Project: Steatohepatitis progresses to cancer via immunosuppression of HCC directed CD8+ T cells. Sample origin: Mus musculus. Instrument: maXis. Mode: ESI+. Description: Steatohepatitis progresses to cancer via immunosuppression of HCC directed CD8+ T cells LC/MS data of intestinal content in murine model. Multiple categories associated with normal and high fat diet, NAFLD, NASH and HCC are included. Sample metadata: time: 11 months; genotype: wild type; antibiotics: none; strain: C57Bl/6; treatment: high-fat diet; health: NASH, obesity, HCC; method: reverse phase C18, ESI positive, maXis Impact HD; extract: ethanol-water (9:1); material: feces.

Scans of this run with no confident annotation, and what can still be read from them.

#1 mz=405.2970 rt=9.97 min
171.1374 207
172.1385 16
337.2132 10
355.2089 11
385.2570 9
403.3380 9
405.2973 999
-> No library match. Ranked ion formulas (unconfirmed): C25H41O4+ 0.09.

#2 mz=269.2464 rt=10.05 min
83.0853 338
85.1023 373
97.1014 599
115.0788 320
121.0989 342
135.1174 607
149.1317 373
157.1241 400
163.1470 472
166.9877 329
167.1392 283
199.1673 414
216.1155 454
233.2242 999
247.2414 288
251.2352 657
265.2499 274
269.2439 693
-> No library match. Ranked ion formulas (unconfirmed): C17H33O2+ 0.86. The first would be C17H32O2 as [M+H]+. Assuming C17H33O2+: peaks explained: 251.2352 C17H31O+, 233.2242 C17H29+, 199.1673 C12H23O2+, 135.1174 C10H15+, 97.1014 C7H13+, 83.0853 C6H11+. Mass differences fit H2O to 251.2352, 2 H2O to 233.2242.

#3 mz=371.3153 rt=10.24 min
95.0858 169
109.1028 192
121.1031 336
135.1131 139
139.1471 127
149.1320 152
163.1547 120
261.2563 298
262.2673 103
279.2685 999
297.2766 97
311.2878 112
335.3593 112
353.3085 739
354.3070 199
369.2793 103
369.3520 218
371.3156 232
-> Ion formula C22H43O4+; adduct and structure open.

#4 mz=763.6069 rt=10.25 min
124.0848 49
184.0720 112 C9H12O4+•
393.2972 999
394.2999 209
399.2770 47
-> Tentative composition C44H84NaO8+. A better scan would help confirm this. (p = 0.64)

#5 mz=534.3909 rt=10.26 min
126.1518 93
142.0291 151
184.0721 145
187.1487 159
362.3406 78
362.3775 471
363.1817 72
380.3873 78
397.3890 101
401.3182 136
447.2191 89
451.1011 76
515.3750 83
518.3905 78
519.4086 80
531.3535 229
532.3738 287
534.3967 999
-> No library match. No confident formula.

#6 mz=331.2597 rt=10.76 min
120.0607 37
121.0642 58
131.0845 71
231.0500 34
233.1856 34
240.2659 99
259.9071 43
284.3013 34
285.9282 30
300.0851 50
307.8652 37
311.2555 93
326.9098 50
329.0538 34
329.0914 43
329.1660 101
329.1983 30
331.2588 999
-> Tentative composition C20H36NaO2+. This ion alone may not settle the call.

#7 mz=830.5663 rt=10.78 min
86.0967 32 C5H12N+
146.9803 251 C2H5NaO4P+
184.0732 185
282.2793 38 C18H36NO+
305.9811 79
339.2886 59 C21H39O3+
625.5142 98
626.5343 61
645.4861 88
647.4972 284
648.5071 92
666.6360 52
667.6365 35
771.4946 188 C43H73NaO8P+ loss of C3H9N
772.5060 62
827.5876 31
828.5554 86
830.5682 999 C46H82NNaO8P+ precursor
-> Ion C46H82NNaO8P+, likely [M+Na]+ of C46H82NO8P; structure open. Class: Glycerophospholipids. (p = 0.74)

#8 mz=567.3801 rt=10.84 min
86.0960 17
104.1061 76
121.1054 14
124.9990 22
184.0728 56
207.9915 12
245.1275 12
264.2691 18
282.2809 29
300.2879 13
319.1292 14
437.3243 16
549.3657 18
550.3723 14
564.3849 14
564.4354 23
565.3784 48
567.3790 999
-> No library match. No confident formula. Small ions: 104.1061 C5H14NO+, 86.0960 C5H12N+. Often a marker: 104.1061 (choline); isomers are possible.

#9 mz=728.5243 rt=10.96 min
146.9801 89
184.0723 999 C5H15NO4P+
185.0766 41
669.4529 47
685.4340 102
728.5154 166 C40H75NO8P+ precursor
-> Ion C40H75NO8P+, likely [M+H]+ of C40H74NO8P; structure open. Class: Glycerophospholipids. (p = 0.89)

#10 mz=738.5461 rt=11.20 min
184.0732 999 C5H15NO4P+
185.0765 253
186.0778 124
287.2407 57
293.2895 45
330.2841 42
361.2715 188 C23H37O3+
452.3190 69
484.2802 64 C25H43NO6P+
566.9074 47
597.5233 85 C40H69O3+
598.5199 57 C39H68NO3+
734.5613 163
735.4797 55
735.5564 209
736.4831 41
736.5744 57
738.5516 249
-> Tentative composition C42H77NO7P+. Class: Glycerophospholipids. (p = 0.69)

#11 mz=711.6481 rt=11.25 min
184.0715 168
367.2720 44
367.3167 999 C21H44NaO3+
368.3199 219
495.2608 52
551.3351 50
607.3887 50
708.5239 84
-> Tentative composition C42H88NaO6+. A better scan would help confirm this. (p = 0.85)

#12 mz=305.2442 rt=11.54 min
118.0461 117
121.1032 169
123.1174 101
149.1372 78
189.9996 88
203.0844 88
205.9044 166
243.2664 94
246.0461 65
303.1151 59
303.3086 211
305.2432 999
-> Ion formula C18H34NaO2+; adduct and structure open. This ion alone may not settle the call.

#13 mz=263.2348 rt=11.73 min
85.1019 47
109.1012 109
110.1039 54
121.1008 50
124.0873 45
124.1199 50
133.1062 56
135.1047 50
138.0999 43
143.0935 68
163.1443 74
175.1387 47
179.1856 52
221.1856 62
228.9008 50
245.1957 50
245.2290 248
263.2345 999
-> Ion formula C18H31O+; adduct and structure open. A better scan would help confirm this.

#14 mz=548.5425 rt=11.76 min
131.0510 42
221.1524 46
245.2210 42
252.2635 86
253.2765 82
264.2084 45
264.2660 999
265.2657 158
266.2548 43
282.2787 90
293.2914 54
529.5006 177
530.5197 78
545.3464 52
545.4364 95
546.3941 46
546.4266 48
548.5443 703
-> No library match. Ranked ion formulas (unconfirmed): C36H70NO2+ 0.90. Assuming C36H70NO2+: peaks explained: 282.2787 C18H36NO+, 264.2660 C18H34N+, 221.1524 C14H21O2+.

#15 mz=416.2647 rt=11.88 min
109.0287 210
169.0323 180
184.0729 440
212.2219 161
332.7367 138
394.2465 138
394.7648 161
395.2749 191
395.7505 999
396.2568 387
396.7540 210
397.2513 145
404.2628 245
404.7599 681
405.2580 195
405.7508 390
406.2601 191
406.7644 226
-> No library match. No confident formula. Mass differences fit HF to 396.2568. Small ions: 109.0287 C6H5O2+.

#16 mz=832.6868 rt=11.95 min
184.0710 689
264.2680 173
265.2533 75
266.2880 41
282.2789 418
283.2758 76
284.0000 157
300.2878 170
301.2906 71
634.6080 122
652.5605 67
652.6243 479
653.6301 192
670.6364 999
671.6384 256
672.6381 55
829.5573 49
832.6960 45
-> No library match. No confident formula. Mass differences fit C6H10O5 to 670.6364, C6H12O6 to 652.6243.

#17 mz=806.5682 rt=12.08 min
146.9791 117
184.0725 999 C5H15NO4P+
185.0742 104
623.4927 87
624.5012 50
745.4741 47
747.5016 146
748.4974 40
804.5493 186
806.5699 420 C46H81NO8P+ precursor
-> Ion C46H81NO8P+, likely [M+H]+ of C46H80NO8P; structure open. Class: Glycerophospholipids. (p = 0.88)

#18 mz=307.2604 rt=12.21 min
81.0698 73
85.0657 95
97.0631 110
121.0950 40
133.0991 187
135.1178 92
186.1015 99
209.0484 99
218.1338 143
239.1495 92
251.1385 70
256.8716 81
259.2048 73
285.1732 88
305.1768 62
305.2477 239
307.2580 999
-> Ion formula C18H36NaO2+; adduct and structure open. This ion alone may not settle the call.

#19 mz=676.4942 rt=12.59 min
135.1165 43 C10H15+
216.0462 41
266.2416 40
294.2777 50 C19H36NO+
311.2572 60 C19H35O3+
313.2725 392 C19H37O3+
314.2830 55 C22H36N+
364.2592 85 C18H39NO4P+
534.5737 42
535.4718 999 C34H63O4+
536.4720 207
537.4781 40
671.1465 42
673.5301 134
674.5129 100
676.4968 489 C36H71NO8P+ precursor
-> Tentative composition C36H71NO8P+. A better scan would help confirm this. (p = 0.59)

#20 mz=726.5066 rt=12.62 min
124.9976 59
184.0723 999 C5H15NO4P+
299.2593 60
330.2790 43 C22H36NO+
361.2705 67 C23H37O3+
542.4885 165
543.4982 100 C33H67O5+
585.4866 417 C38H65O4+
586.4933 126 C34H69NO4P+
587.4917 55
666.4839 135 C38H69NO6P+ loss of C2H4O2
667.4896 75
685.4342 87
686.4312 87
723.5085 49
723.5634 127
724.5361 52
726.5019 184 C40H73NO8P+ precursor
-> Tentative composition C40H73NO8P+. Class: Glycerophospholipids. (p = 0.89)

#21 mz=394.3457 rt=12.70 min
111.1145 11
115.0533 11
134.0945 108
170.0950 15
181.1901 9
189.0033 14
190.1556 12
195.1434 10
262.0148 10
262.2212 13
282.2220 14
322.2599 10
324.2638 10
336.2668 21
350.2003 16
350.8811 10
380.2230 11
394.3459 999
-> Ion C28H44N+, likely [M+H]+ of C28H43N; structure open.

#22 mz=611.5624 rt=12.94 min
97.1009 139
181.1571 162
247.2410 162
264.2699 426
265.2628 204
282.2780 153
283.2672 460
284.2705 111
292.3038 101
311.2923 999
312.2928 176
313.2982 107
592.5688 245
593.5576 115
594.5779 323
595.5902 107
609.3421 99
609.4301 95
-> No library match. No confident formula. Small ions: 97.1009 C7H13+.

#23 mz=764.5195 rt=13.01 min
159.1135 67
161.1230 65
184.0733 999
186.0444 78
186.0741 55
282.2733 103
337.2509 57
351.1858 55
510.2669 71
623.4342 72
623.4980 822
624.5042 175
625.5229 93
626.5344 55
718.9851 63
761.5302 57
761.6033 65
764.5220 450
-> Ion formula C43H75NO8P+; adduct and structure open.

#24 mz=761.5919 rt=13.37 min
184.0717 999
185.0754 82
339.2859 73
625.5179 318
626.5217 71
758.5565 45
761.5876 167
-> Probably PC 34:1, C42H82NO8P, as [M+H]+. What was isolated is the M+1 isotope of that ion. (p = 0.73)

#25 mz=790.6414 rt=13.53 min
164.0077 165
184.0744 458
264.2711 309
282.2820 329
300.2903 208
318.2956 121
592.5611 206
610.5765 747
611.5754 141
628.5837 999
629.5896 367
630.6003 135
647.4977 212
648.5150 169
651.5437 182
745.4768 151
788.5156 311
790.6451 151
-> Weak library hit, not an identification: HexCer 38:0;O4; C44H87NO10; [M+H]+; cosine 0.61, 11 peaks. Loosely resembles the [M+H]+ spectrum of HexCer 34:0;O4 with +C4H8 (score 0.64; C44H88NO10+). No confident formula. Mass differences fit C6H12O6 to 610.5765.
